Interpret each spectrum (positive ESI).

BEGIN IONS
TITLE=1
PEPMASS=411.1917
117.033 6 C8H5O+
119.048 3
145.028 38 C9H5O2+
146.031 4
147.044 50 C9H7O2+ coumaroyl acylium
148.048 5
149.059 6 C9H9O2+
177.054 100 C10H9O3+ feruloyl acylium
178.058 13
218.118 2
235.145 7
248.129 2
265.154 5 C14H21N2O3+
END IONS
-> Likely COc1cc(C=CC(=O)NCCCCNC(=O)C=Cc2ccc(O)cc2)ccc1O (C23H26N2O5, [M+H]+). RT 271 s.
Possible structures for C23H26N2O5 [M+H]+ (probability): 0.72 COc1cc(C=CC(=O)NCCCCNC(=O)C=Cc2ccc(O)cc2)ccc1O | 0.04 Coumaroyl feruloylputrescine, COc1cc(C=CC(=O)N(CCCCN)C(=O)C=Cc2ccc(O)cc2)ccc1O | 0.24 other

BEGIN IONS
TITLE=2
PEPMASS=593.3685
157.102 9 C12H13+
159.116 6 C12H15+
253.195 37 C19H25+
254.199 11
271.206 100 C19H27O+
272.207 24
301.111 5
355.265 12
395.289 7
413.303 43 C27H41O3+
414.307 18
431.315 25 C27H43O4+
432.320 15
END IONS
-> [M+H]+ of C33H52O9; a weak lead is CC1C2C(CC3C4CC=C5CC(O)CCC5(C)C4CCC32C)OC12CCC(C)(COC1OC(CO)C(O)C(O)C1O)O2 or something close to it. Class: Steroids and steroid derivatives. RT 296 s.

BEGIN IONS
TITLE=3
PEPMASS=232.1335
134.097 5
158.097 4
161.085 5
162.090 10 C10H12NO+
174.093 5
175.100 13
176.105 10
189.078 38 C11H11NO2+•
204.101 100 C12H14NO2+
205.104 13
232.132 15 precursor
END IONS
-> Likely formula C14H17NO2 ([M+H]+, ion C14H18NO2+). RT 315 s.
Possible structures for C14H17NO2 [M+H]+ (probability): 0.17 6-ethoxy-2,2,4-trimethylquinolin-8-one, CCOC1=CC(=O)C2=NC(C)(C)C=C(C)C2=C1 | 0.83 other

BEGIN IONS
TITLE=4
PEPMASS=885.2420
169.046 3 C6H10NaO4+
177.055 14 C10H9O3+
178.057 3
329.082 3
343.079 24
344.093 3
579.150 6
580.161 3
885.244 100 precursor
END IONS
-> Likely formula C40H46O21 ([M+Na]+, ion C40H46NaO21+). RT 334 s.
Possible structures for C40H46O21 [M+Na]+ (probability): 0.30 COc1cc(C=CC(=O)OCC2OC(COC(C)=O)(OC3OC(COC(C)=O)C(OC(C)=O)C(O)C3OC(C)=O)C(OC(=O)C=Cc3ccc(O)c(OC)c3)C2O)ccc1O | 0.09 COc1cc(C=CC(=O)OCC2OC(COC(C)=O)(OC3OC(COC(C)=O)C(O)C(OC(C)=O)C3OC(C)=O)C(OC(=O)C=Cc3ccc(O)c(OC)c3)C2O)ccc1O | 0.08 COc1cc(C=CC(=O)OCC2OC(COC(C)=O)(OC3OC(COC(C)=O)C(OC(C)=O)C(OC(C)=O)C3O)C(OC(=O)C=Cc3ccc(O)c(OC)c3)C2O)ccc1O | 0.04 COc1cc(C=CC(=O)OCC2OC(CO)(OC3OC(COC(C)=O)C(OC(C)=O)C(OC(C)=O)C3OC(C)=O)C(OC(=O)C=Cc3ccc(O)c(OC)c3)C2O)ccc1O | 0.49 other

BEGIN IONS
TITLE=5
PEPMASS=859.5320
81.069 2
95.086 5
121.099 3
149.133 3
184.073 8
245.228 3
263.235 8 C18H31O+
283.018 36
284.022 5
337.273 3
338.278 3
573.487 3
574.497 6
577.517 2
597.488 3
599.503 100 C39H67O4+
600.430 3
600.504 30
601.513 7
602.510 3
802.529 3
855.507 2
856.498 8
856.734 3
857.518 3
END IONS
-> A weak lead: PI 36:4, C45H79O13P, [M+H]+. RT 533 s.

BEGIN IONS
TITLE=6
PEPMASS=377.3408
111.044 26 C6H7O2+
123.044 3 C7H7O2+
377.341 100 precursor
END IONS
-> Likely formula C25H44O2 ([M+H]+, ion C25H45O2+). A better scan would help confirm this. RT 604 s.
Possible structures for C25H44O2 [M+H]+ (probability): 0.07 4-nonadecoxyphenol, CCCCCCCCCCCCCCCCCCCOc1ccc(O)cc1 | 0.04 3-nonadecoxyphenol, CCCCCCCCCCCCCCCCCCCOc1cccc(O)c1 | 0.89 other

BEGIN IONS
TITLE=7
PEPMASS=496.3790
95.085 2
161.097 3
173.094 3
188.107 33 C12H14NO+
189.095 3
189.123 6
216.139 76 C14H18NO+
217.140 17
218.116 11
219.124 6
234.148 95 C14H20NO2+
235.151 18
236.153 3
242.286 3
453.342 3
494.566 100
END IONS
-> Likely formula C32H49NO3 ([M+H]+, ion C32H50NO3+). A better scan would help confirm this. RT 622 s.

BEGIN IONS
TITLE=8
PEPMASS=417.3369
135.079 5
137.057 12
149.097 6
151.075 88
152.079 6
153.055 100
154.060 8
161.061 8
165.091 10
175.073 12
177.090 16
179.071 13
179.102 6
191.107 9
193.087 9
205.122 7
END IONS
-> Formula candidates: C27H45O3+, score 0.83. Under C27H45O3+: main product ions: 205.122 C13H17O2+, 191.107 C12H15O2+, 179.071 C10H11O3+, 177.090 C11H13O2+, 165.091 C10H13O2+, 153.055 C8H9O3+, 151.075 C9H11O2+, 135.079 C9H11O+. RT 625 s.

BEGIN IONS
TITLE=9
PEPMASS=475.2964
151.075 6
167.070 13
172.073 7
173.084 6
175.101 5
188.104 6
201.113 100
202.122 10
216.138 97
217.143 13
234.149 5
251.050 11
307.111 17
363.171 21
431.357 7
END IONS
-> Composition C28H44O4P+; not identified further. A better scan would help confirm this. RT 629 s.

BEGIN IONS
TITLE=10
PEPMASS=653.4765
188.072 4
317.208 12 C18H30NaO3+
653.473 100 precursor
END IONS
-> Best ion formula, uncertain: C39H66NaO6+. RT 633 s.

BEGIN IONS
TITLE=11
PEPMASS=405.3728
71.086 2
85.101 3 C6H13+
111.044 16 C6H7O2+
123.044 3 C7H7O2+
129.019 3
136.051 8
137.059 22 C8H9O2+
138.067 8 C8H10O2+•
139.070 4
149.060 2
150.068 4
163.074 2
177.091 9
178.094 3
185.080 1
402.348 3
403.357 5
405.373 100 precursor
END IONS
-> [M+H]+ of C27H48O2; a weak lead is 5-henicosylbenzene-1,3-diol, CCCCCCCCCCCCCCCCCCCCCc1cc(O)cc(O)c1 or something close to it. RT 634 s.
Possible structures for C27H48O2 [M+H]+ (probability): 0.70 5-henicosylbenzene-1,3-diol, CCCCCCCCCCCCCCCCCCCCCc1cc(O)cc(O)c1 | 0.30 other

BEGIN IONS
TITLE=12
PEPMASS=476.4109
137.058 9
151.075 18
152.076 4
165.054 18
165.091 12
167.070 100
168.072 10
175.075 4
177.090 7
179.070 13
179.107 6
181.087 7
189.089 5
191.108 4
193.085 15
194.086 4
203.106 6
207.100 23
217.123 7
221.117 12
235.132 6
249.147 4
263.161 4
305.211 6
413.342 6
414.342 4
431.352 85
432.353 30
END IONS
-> Precursor loses C2H7N to 431.352. Formula candidates: C30H54NO3+, score 0.48. RT 636 s.

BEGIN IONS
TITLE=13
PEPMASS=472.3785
137.058 6
145.103 4
151.073 9
161.059 4
161.098 4
165.053 6
165.092 10 C10H13O2+
167.071 48 C9H11O3+
168.078 6
188.107 47 C12H14NO+
189.122 9
190.091 3
192.079 4
193.086 8 C11H13O3+
207.102 13 C12H15O3+
216.138 100 C14H18NO+
217.126 16
217.137 17
218.118 24 C13H16NO2+
219.123 7
221.114 5
231.135 4
234.148 95 C14H20NO2+
235.152 19
305.209 4
431.353 27 C28H47O3+
432.362 7
472.378 6 precursor
END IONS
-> Best ion formula, uncertain: C30H50NO3+. RT 640 s.

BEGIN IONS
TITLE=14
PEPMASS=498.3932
187.039 3
188.107 41 C12H14NO+
189.116 6
216.137 94 C14H18NO+
217.139 20
218.118 19 C13H16NO2+
219.123 6
234.148 100 C14H20NO2+
235.149 15
454.345 6
478.500 9
495.567 29
496.568 7
498.392 9 precursor
END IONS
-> Best ion formula, uncertain: C32H52NO3+. RT 644 s.

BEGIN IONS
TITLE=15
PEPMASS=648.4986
202.121 9
203.127 3
335.145 3
336.163 20
338.172 3
349.166 40 C22H23NO3+•
350.170 10
351.182 12 C22H25NO3+•
352.189 8 C22H26NO3+
362.175 14
363.173 4
364.190 24 C23H26NO3+
365.194 7
376.194 5
404.220 8
432.254 3
481.214 3
537.272 4
570.428 6 C39H56NO2+
586.427 4
593.353 5
614.456 9 C41H60NO3+
615.463 58 C41H61NO3+•
616.467 28
617.472 6
630.487 100 C42H64NO3+
631.492 46
632.486 9
END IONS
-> Best ion formula, uncertain: C42H66NO4+. RT 645 s.

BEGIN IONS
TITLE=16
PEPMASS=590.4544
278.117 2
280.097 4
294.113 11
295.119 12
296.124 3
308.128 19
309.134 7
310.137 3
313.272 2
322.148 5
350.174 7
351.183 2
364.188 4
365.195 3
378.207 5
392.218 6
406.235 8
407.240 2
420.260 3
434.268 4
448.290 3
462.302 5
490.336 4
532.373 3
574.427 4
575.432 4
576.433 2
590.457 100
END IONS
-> Formula candidates: C32H65NO6P+, score 0.46. RT 662 s.

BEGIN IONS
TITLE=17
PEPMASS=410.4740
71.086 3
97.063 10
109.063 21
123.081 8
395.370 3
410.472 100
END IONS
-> Fragments with one fitting formula: 123.081 C8H11O+, 71.086 C5H11+. RT 677 s.

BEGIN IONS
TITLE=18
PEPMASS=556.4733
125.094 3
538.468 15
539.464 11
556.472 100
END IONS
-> Best ion formula, uncertain: C36H62NO3+. A better scan would help confirm this. RT 679 s.

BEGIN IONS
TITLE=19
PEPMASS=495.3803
187.036 14 C9H8NaO3+
207.099 9 C10H16NaO3+
493.225 13
495.381 100 precursor
END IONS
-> Best ion formula, uncertain: C31H52NaO3+. RT 687 s.

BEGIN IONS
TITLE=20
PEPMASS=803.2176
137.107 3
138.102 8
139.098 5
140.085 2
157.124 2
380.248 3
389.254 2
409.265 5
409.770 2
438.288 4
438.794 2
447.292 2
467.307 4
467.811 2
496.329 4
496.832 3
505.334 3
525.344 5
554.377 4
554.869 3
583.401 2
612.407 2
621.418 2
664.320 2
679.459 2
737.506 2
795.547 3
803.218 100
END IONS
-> Fragments with one fitting formula: 138.102 C7H12N3+, 137.107 C8H13N2+. RT 705 s.

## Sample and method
Source given for the study: food metagenome
MS platform: maXis
Material: food and beverage
Method: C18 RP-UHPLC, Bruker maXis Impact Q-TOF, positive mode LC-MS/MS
Extract: ethanol
Study: Global Foodomics dataset 3500
